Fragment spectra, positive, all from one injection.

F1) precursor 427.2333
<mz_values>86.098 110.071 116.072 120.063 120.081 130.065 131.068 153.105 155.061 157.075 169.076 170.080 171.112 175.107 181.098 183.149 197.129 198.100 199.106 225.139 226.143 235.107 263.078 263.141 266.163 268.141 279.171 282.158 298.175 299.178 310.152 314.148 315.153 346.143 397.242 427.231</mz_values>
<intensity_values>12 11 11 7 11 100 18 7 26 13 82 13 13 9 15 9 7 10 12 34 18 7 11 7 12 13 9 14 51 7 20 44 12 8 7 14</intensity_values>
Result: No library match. Formula candidates: C23H31N4O4+ (96% of fragment height). Fragments with one fitting formula: 116.072 C5H10NO2+, 86.098 C5H12N+. Retention 4.0 min.

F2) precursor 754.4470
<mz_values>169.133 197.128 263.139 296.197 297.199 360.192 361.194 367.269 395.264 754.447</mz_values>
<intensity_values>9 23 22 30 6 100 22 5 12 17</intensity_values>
<label>"C9H17N2O+" "C10H17N2O2+" "C14H19N2O3+" "C15H26N3O3+" "" "" "" "" "" "C39H60N7O8+ precursor"</label>
Result: C39H60N7O8+; most likely C39H59N7O8 as [M+H]+. No structure assigned. Class: Polypeptides. Retention 3.9 min.
Chance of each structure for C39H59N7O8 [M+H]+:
- 12% CC(C)C(N)C(=O)N1CCCC1C(=O)NC(C(=O)NC(C(=O)N1CCCC1C(=O)N1CCCC1C(=O)NC(Cc1ccccc1)C(=O)O)C(C)C)C(C)C (in silico)
- 88% other

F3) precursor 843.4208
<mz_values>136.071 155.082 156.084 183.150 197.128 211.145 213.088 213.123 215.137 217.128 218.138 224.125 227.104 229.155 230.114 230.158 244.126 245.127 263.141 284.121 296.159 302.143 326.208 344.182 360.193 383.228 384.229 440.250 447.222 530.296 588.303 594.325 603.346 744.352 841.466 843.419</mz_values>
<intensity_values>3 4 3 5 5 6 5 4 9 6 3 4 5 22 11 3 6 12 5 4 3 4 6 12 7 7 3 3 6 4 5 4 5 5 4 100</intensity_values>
<label>"C3H10N3O3+" "" "" "C10H19N2O+" "" "" "" "" "" "" "" "" "" "" "" "" "" "" "" "" "" "" "" "" "" "" "" "" "" "" "" "" "" "" "" "C38H60N8NaO12+ precursor"</label>
Result: C38H60N8NaO12+; most likely C38H60N8O12 as [M+Na]+. No structure assigned. Another ion of the same compound would help confirm this. Retention 3.8 min.

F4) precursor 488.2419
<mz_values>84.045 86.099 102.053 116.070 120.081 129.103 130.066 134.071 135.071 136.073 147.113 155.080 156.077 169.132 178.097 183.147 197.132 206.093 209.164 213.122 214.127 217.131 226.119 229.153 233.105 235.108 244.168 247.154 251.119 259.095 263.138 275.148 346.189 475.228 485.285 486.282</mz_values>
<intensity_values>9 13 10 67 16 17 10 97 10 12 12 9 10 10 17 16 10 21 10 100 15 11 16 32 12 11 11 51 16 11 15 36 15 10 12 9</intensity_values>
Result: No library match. No formula scored well. Fragments with one fitting formula: 116.070 C5H10NO2+, 102.053 C4H8NO2+. Retention 3.8 min.

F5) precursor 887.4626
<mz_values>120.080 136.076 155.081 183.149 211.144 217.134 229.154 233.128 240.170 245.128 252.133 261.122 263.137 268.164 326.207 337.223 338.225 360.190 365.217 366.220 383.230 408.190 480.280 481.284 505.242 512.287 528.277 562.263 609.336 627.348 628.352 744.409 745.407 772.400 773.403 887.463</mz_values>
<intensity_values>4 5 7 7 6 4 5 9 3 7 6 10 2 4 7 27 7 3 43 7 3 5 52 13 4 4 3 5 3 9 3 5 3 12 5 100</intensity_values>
<label>"C8H10N+" "C8H10NO+" "C7H11N2O2+" "C10H19N2O+" "C11H19N2O2+" "C13H17N2O+" "" "" "C12H22N3O2+" "" "C12H18N3O3+" "" "" "" "" "" "" "" "" "" "" "" "" "" "" "" "" "" "" "" "" "" "" "" "" "C46H63N8O10+ precursor"</label>
Result: C46H63N8O10+; most likely C46H62N8O10 as [M+H]+. No structure assigned. Retention 4.0 min.
Chance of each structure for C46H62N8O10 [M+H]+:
- 30% CCC(C)C(NC(=O)C1CCCN1C(=O)CNC(=O)C1CCCN1C(=O)C(Cc1ccccc1)NC(=O)C1CCCN1C(=O)C(N)Cc1ccc(O)cc1)C(=O)N1CCCC1C(=O)O
- 3% CC(C)CC(NC(=O)C1CCCN1C(=O)CNC(=O)C1CCCN1C(=O)C(Cc1ccccc1)NC(=O)C1CCCN1C(=O)C(N)Cc1ccc(O)cc1)C(=O)N1CCCC1C(=O)O (in silico)
- 67% other

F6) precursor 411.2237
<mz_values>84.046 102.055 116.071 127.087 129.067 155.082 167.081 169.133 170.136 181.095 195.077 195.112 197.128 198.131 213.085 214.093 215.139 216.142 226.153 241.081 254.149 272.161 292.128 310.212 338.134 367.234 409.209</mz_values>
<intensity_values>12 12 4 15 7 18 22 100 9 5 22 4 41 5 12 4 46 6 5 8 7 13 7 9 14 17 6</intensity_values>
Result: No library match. No formula scored well. Precursor loses CO2 to 367.234. Fragments with one fitting formula: 102.055 C4H8NO2+, 84.046 C4H6NO+. Retention 3.7 min.

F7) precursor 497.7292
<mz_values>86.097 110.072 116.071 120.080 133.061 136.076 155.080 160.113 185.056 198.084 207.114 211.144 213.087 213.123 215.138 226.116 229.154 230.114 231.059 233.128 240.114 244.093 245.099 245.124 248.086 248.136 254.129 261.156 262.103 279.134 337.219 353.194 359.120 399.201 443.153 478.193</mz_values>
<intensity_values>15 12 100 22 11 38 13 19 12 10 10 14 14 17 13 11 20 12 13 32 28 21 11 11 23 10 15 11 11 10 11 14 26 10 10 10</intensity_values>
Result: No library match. No formula scored well. Fragments with one fitting formula: 116.071 C5H10NO2+, 86.097 C5H12N+. Retention 3.8 min.

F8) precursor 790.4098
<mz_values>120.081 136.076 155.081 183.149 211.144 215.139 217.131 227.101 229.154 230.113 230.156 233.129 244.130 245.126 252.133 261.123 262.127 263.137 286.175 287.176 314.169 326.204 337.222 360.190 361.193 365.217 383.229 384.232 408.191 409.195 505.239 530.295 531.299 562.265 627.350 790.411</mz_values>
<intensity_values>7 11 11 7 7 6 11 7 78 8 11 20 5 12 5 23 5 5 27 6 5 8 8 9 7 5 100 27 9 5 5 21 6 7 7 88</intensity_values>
<label>"C8H10N+" "C8H10NO+" "C7H11N2O2+" "C10H19N2O+" "C11H19N2O2+" "C10H19N2O3+" "" "" "C11H21N2O3+" "" "" "C13H17N2O2+" "" "" "C12H18N3O3+" "C14H17N2O3+" "" "" "" "" "" "" "" "" "" "" "" "" "" "" "" "" "" "" "" "C41H56N7O9+ precursor"</label>
Result: [M+H]+ of C41H55N7O9; a weak lead is CCC(C)C(NC(=O)C1CCCN1C(=O)CNC(=O)C1CCCN1C(=O)C(Cc1ccccc1)NC(=O)C1CCCN1C(=O)C(N)Cc1ccc(O)cc1)C(=O)O or something close to it. Retention 3.9 min.
Chance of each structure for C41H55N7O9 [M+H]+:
- 61% CCC(C)C(NC(=O)C1CCCN1C(=O)CNC(=O)C1CCCN1C(=O)C(Cc1ccccc1)NC(=O)C1CCCN1C(=O)C(N)Cc1ccc(O)cc1)C(=O)O
- 3% CC(C)CC(NC(=O)C1CCCN1C(=O)CNC(=O)C1CCCN1C(=O)C(Cc1ccccc1)NC(=O)C1CCCN1C(=O)C(N)Cc1ccc(O)cc1)C(=O)O (in silico)
- 36% other

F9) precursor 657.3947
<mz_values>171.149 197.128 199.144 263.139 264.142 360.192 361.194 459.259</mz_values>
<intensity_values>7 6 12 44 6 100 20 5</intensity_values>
<label>"C9H19N2O+" "C10H17N2O2+" "C10H19N2O2+" "C14H19N2O3+" "" "" "" ""</label>
Result: Likely CC(C)C(N)C(=O)NC(C(=O)NC(C(=O)N1CCCC1C(=O)N1CCCC1C(=O)NC(Cc1ccccc1)C(=O)O)C(C)C)C(C)C or a close isomer (C34H52N6O7, [M+H]+). Class: Polypeptides. Retention 3.8 min.
Chance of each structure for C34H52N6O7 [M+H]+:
- 72% CC(C)C(N)C(=O)NC(C(=O)NC(C(=O)N1CCCC1C(=O)N1CCCC1C(=O)NC(Cc1ccccc1)C(=O)O)C(C)C)C(C)C
- 28% other

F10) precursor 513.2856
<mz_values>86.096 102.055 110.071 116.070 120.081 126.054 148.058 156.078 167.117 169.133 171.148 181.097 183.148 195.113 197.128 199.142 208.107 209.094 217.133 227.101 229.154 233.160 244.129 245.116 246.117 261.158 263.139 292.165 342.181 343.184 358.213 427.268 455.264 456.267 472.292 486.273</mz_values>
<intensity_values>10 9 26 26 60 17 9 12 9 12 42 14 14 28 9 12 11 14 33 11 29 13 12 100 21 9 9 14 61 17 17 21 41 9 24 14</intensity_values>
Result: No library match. No formula scored well. Precursor loses HCN to 486.273. Fragments with one fitting formula: 116.070 C5H10NO2+, 102.055 C4H8NO2+, 86.096 C5H12N+. Retention 3.9 min.

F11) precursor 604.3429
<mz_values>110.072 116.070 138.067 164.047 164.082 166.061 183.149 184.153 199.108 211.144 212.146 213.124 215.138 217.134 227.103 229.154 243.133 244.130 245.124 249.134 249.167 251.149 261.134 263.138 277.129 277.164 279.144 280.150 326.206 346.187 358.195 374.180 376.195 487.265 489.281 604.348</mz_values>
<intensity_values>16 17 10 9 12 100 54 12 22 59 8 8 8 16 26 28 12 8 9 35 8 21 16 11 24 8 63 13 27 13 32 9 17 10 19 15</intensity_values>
<label>"C5H8N3+" "C5H10NO2+" "C6H8N3O+" "" "C8H10N3O+" "C7H8N3O2+" "C10H19N2O+" "" "C9H15N2O3+" "C11H19N2O2+" "" "C10H17N2O3+" "" "C13H17N2O+" "" "C11H21N2O3+" "" "" "C9H17N4O4+" "" "" "" "" "" "" "" "" "" "" "" "" "" "" "" "" "C29H46N7O7+ precursor"</label>
Result: C29H46N7O7+; most likely C29H45N7O7 as [M+H]+. No structure assigned. Class: Polypeptides. Retention 3.8 min.

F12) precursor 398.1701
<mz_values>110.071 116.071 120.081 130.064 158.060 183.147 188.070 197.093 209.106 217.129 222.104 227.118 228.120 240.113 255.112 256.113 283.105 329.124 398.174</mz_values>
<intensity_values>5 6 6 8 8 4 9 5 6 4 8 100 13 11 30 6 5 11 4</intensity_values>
<label>"C5H8N3+" "C5H10NO2+" "C8H10N+" "C9H8N+" "C10H8NO+" "" "C11H10NO2+" "C9H13N2O3+" "C14H13N2+" "" "C14H12N3+" "C14H15N2O+" "" "C14H14N3O+" "C15H15N2O2+" "" "C16H15N2O3+" "" "C21H24N3O5+ precursor"</label>
Result: C21H24N3O5+; most likely C21H23N3O5 as [M+H]+. No structure assigned. Retention 3.8 min.

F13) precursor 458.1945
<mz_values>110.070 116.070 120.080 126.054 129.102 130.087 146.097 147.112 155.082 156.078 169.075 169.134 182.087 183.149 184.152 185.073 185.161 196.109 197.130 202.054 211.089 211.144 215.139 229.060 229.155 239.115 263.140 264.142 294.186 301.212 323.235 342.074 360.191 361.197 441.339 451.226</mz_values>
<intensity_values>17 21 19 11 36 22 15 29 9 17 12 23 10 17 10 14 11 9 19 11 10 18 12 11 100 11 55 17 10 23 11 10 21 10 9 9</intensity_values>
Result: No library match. No formula scored well. Fragments with one fitting formula: 116.070 C5H10NO2+. Retention 3.9 min.

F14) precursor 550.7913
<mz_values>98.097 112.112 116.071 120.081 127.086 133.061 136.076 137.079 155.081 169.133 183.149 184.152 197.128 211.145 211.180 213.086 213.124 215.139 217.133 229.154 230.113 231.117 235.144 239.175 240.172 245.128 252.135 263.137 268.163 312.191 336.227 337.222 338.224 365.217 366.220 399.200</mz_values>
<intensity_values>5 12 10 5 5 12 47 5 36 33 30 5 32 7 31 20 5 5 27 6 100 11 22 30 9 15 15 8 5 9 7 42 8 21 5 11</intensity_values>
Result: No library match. No formula scored well. Fragments with one fitting formula: 116.071 C5H10NO2+, 112.112 C7H14N+, 98.097 C6H12N+. Retention 3.9 min.

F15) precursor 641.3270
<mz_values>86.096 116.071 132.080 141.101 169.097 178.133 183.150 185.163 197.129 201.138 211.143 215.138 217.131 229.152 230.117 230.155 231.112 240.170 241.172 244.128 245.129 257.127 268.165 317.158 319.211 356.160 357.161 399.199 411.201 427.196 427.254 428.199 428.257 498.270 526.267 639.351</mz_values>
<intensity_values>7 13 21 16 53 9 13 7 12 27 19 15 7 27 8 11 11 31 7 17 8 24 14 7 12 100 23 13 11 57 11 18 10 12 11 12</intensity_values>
<label>"C5H12N+" "C5H10NO2+" "C9H10N+" "C7H13N2O+" "C8H13N2O2+" "C10H16N3+" "C10H19N2O+" "" "C10H17N2O2+" "C13H17N2+" "" "C10H19N2O3+" "" "C11H21N2O3+" "C14H16NO2+" "" "C13H15N2O2+" "C12H22N3O2+" "" "" "" "" "C13H22N3O3+" "" "" "" "" "" "" "" "" "" "" "" "C27H36N5O6+" ""</label>
Result: C32H45N6O8+; most likely C32H44N6O8 as [M+H]+. No structure assigned. A better scan would help confirm this. Retention 3.9 min.

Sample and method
Source given for the study: environmental samples
MS platform: maXis
Preparation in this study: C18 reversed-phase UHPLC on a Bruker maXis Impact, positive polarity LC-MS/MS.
Setting: cave
Material: bacterial isolate
Data set: Cave Bacteria Metabolic Profiling
Accession: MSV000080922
